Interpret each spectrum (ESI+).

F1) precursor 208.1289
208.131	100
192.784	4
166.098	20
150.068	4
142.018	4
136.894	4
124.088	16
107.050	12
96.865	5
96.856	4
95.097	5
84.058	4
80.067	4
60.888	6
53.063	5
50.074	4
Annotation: No annotation. Energy setting: 30.

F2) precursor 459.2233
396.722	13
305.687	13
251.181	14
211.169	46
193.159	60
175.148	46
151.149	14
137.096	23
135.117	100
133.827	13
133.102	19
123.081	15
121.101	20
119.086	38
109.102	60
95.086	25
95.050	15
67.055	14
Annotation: [M+H]+ of C22H34O10; a weak lead is CC1=CC(=O)CC(C)(C)C1CCC(C)OC1OC(COC(=O)CC(=O)O)C(O)C(O)C1O or something close to it. Class: Fatty Acyls. Estimated probability 0.66. Energy setting: 30.
Fragment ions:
251.181 C19H23+
211.169 C13H23O2+
193.159 C13H21O+
175.148 C13H19+
151.149 C11H19+
137.096 C9H13O+
135.117 C10H15+
133.102 C10H13+
123.081 C8H11O+
121.101 C9H13+
119.086 C9H11+
109.102 C8H13+
95.086 C7H11+
95.050 C6H7O+
67.055 C5H7+
Chance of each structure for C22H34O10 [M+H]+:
CC1=CC(=O)CC(C)(C)C1CCC(C)OC1OC(COC(=O)CC(=O)O)C(O)C(O)C1O 0.66
something else 0.34

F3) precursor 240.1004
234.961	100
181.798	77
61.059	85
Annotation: The ion is C10H19KNO3+. This ion alone may not settle the call. Much of the strong signal is not assigned to this ion. Energy setting: 30.

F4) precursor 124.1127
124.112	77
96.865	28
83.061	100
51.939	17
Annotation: Best ion formula, uncertain: C8H14N+. May be an in-source fragment. Energy setting: 30.

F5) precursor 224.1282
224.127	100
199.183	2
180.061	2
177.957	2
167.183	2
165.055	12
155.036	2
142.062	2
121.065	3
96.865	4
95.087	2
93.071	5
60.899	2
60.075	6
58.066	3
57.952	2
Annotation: Losses from the precursor: C3H9N to 165.055. Small ions: 121.065 C8H9O+, 93.071 C7H9+. Energy setting: 30.

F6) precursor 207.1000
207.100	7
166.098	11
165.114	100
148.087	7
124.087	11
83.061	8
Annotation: The ion is C10H16NaO3+. This ion alone may not settle the call. Much of the strong signal is not assigned to this ion. Energy setting: 30.

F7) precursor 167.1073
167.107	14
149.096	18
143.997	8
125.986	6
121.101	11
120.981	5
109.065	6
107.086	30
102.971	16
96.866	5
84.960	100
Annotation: The ion is C10H15O2+. Much of the strong signal is not assigned to this ion. Energy setting: 30.

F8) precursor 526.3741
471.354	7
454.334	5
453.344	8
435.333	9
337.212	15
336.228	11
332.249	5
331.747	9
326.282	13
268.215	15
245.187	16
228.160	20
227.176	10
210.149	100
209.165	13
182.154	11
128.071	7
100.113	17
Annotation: Small ions: 128.071 C6H10NO2+, 100.113 C6H14N+. Energy setting: 30.

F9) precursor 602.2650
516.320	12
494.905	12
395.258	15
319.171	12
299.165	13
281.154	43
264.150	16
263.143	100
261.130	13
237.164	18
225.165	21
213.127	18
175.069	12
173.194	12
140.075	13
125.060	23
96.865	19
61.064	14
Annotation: Best ion formula, uncertain: C28H44NO11S+. Energy setting: 30.

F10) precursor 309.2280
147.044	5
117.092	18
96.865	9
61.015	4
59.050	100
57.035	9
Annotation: [M+H]+ of C15H32O6; best candidate, uncertain: PPG (5), CC(O)COC(C)COC(C)COC(C)COC(C)CO. Class: Organooxygen compounds. Estimated probability 0.52. Energy setting: 30.
Fragment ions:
117.092 C6H13O2+
59.050 C3H7O+
57.035 C3H5O+
Chance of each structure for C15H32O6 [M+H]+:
PPG (5), CC(O)COC(C)COC(C)COC(C)COC(C)CO 0.52
CC(O)COC(C)COCC(C)OCC(C)OCC(C)O 0.07
CC(O)COCC(C)OC(C)COCC(C)OC(C)CO 0.03
something else 0.38

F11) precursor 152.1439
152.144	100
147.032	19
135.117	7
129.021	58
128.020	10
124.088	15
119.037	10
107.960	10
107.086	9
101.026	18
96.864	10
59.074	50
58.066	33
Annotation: The ion is C10H18N+. May be an in-source fragment. Energy setting: 30.

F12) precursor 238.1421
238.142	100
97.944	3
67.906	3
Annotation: Best ion formula, uncertain: C11H21NNaO3+. This ion alone may not settle the call. Energy setting: 30.

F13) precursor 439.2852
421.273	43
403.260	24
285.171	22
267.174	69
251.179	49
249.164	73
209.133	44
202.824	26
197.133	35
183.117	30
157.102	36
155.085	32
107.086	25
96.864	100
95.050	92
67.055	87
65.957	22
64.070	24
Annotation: Best ion formula, uncertain: C28H39O4+. Energy setting: 30.

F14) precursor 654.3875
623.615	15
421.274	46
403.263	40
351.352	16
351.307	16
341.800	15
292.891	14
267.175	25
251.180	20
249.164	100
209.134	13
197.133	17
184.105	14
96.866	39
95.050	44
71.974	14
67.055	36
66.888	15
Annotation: Small ions: 95.050 C6H7O+, 67.055 C5H7+. Energy setting: 30.

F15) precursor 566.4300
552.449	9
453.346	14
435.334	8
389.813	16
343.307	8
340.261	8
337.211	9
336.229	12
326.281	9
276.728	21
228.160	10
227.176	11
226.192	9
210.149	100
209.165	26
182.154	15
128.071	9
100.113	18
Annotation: Small ions: 128.071 C6H10NO2+, 100.113 C6H14N+. Energy setting: 30.

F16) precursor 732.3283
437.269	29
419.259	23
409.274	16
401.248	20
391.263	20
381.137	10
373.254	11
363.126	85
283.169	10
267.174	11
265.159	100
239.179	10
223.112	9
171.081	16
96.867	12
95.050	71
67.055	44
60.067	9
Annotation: Small ions: 95.050 C6H7O+, 67.055 C5H7+. Energy setting: 30.

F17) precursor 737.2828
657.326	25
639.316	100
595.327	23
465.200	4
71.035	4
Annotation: Ranked ion formulas (unconfirmed): C40H49O9S2+, score 0.16. Losses from the precursor: SO3 to 657.326. Energy setting: 30.

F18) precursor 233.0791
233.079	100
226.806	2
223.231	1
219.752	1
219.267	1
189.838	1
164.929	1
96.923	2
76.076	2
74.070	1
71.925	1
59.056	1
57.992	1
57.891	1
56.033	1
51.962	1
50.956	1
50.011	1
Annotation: The ion is C11H14NaO4+. This ion alone may not settle the call. Energy setting: 30.

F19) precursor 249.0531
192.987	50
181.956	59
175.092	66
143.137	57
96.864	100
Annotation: The ion is C11H14KO4+. This ion alone may not settle the call. Much of the strong signal is not assigned to this ion. Energy setting: 30.

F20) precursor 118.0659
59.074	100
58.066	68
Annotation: The ion is C8H8N+. Energy setting: 30.

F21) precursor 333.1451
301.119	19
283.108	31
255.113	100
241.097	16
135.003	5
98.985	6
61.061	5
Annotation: Best ion formula, uncertain: C17H21N2O5+. The call may need more than this one scan. Energy setting: 30.

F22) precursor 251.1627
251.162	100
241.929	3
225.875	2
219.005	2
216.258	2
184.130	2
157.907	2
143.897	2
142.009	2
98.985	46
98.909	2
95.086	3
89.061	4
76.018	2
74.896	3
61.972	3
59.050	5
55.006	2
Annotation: Small ions: 95.086 C7H11+, 89.061 C4H9O2+. Energy setting: 30.

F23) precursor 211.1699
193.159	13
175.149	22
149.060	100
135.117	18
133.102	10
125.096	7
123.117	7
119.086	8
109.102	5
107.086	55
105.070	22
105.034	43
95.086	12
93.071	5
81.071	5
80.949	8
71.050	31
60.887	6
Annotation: C13H23O2+; most likely C13H22O2 as [M+H]+. No structure assigned. Estimated probability 0.94. Energy setting: 30.
Fragment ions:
193.159 C13H21O+ (H2O lost)
175.149 C13H19+ (2 H2O lost)
135.117 C10H15+ (C3H8O2 lost)
133.102 C10H13+ (C3H10O2 lost)
125.096 C8H13O+ (C5H10O lost)
123.117 C9H15+ (C4H8O2 lost)
109.102 C8H13+
107.086 C8H11+
105.070 C8H9+
95.086 C7H11+
93.071 C7H9+
81.071 C6H9+
71.050 C4H7O+

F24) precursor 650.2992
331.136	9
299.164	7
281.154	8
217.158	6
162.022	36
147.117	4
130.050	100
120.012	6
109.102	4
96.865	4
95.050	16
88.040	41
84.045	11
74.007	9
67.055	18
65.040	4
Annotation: Small ions: 130.050 C5H8NO3+, 95.050 C6H7O+, 88.040 C3H6NO2+, 84.045 C4H6NO+, 67.055 C5H7+. Energy setting: 30.

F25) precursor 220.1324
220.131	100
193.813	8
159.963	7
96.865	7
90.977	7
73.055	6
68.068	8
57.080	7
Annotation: Best ion formula, uncertain: C11H19NNaO2+. This ion alone may not settle the call. Energy setting: 30.
